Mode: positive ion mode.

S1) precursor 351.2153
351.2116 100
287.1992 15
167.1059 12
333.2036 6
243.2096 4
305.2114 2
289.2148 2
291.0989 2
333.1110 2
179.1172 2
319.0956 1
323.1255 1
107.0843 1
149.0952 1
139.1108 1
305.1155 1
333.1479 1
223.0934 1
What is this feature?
Mass differences fit H2O to 333.2036, CH2O2 + H2O to 287.1992. Small ions: 149.0952 C10H13O+, 139.1108 C9H15O+. RT 7.6 min.

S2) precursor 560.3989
89.0592 100 C4H9O2+
133.0854 77 C6H13O3+
85.1006 36 C6H13+
177.1112 18 C8H17O4+
129.1266 13 C8H17O+
173.1525 12 C10H21O2+
117.0902 11 C6H13O2+
107.0694 10 C4H11O3+
73.0647 8 C4H9O+
87.0437 7 C4H7O2+
Identity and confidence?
[M+NH4]+ of C26H54O11; best candidate, uncertain: CCCCCCOCCOCCOCCOCCOCCOCCOCCOCCOCCOCCO. RT 7.5 min.
Possible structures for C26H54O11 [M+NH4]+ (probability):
- CCCCCCOCCOCCOCCOCCOCCOCCOCCOCCOCCOCCO, p=52%
- CCC(C)CCOCCOCCOCCOCCOCCOCCOCCOCCOCCOCCO (in silico), p=3%
- other, p=45%

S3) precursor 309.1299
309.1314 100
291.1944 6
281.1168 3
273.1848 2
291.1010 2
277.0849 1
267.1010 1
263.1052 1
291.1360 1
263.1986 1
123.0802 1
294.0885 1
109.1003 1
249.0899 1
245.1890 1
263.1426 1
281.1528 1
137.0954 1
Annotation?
Ion formula C14H22NaO6+; adduct and structure open. This ion alone may not settle the call. RT 7.6 min.

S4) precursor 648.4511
89.0593 100 C4H9O2+
133.0855 77 C6H13O3+
85.1008 39 C6H13+
177.1118 15 C8H17O4+
173.1530 10 C10H21O2+
107.0697 9 C4H11O3+
117.0908 9 C6H13O2+
129.1273 8 C8H17O+
87.0438 7 C4H7O2+
73.0653 5 C4H9O+
131.0703 5 C6H11O3+
130.0863 4
69.0704 4
353.1627 3
101.0598 3
217.1805 3
215.9365 2
What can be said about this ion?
[M+NH4]+ of C30H62O13; best candidate, uncertain: CCCCCCOCCOCCOCCOCCOCCOCCOCCOCCOCCOCCOCCOCCO. RT 7.6 min.
Possible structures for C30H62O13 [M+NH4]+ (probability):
- CCCCCCOCCOCCOCCOCCOCCOCCOCCOCCOCCOCCOCCOCCO, p=53%
- CCC(C)CCOCCOCCOCCOCCOCCOCCOCCOCCOCCOCCOCCOCCO (in silico), p=3%
- other, p=44%

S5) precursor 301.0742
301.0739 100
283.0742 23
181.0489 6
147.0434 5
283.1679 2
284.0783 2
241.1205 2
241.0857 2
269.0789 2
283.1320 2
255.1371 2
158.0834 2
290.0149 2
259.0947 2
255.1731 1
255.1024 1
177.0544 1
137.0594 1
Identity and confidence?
Probably not a sample metabolite as such: calcium adduct ion, CaC12H20NO3Cl+. RT 7.4 min.

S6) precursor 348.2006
113.0592 100 C6H9O2+
What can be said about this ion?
[M+NH4]+ of C16H26O7; best candidate, uncertain: Tetraethylene glycol dimethacrylate, C=C(C)C(=O)OCCOCCOCCOCCOC(=O)C(=C)C. RT 7.6 min.
Possible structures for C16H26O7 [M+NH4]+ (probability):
- Tetraethylene glycol dimethacrylate, C=C(C)C(=O)OCCOCCOCCOCCOC(=O)C(=C)C, p=67%
- other, p=33%

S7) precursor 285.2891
240.2316 100 C15H30NO+ (C2H7N lost)
285.2892 92 C17H37N2O+ precursor
241.2349 11
What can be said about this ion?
Tentatively N-[3-(Dimethylamino)propyl]dodecanamide, CCCCCCCCCCCC(=O)NCCCN(C)C or a related isomer (C17H36N2O, [M+H]+). RT 7.4 min.
Possible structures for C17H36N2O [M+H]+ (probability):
- N-[3-(Dimethylamino)propyl]dodecanamide, CCCCCCCCCCCC(=O)NCCCN(C)C, p=51%
- N-[2-(dimethylamino)ethyl]tridecanamide, CCCCCCCCCCCCC(=O)NCCN(C)C, p=10%
- N-[3-(ethylamino)propyl]dodecanamide, CCCCCCCCCCCC(=O)NCCCNCC, p=7%
- other, p=32%

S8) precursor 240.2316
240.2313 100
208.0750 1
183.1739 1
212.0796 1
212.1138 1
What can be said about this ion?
Ion formula probably C15H30NO+. A better scan would help confirm this. RT 7.5 min.

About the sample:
Source given for the study: environmental samples
Acquired on: LTQ Orbitrap Elite
Study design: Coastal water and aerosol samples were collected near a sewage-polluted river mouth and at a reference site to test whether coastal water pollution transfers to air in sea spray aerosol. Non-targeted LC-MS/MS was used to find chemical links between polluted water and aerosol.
Run details: material: sea spray aerosol on filter
Title: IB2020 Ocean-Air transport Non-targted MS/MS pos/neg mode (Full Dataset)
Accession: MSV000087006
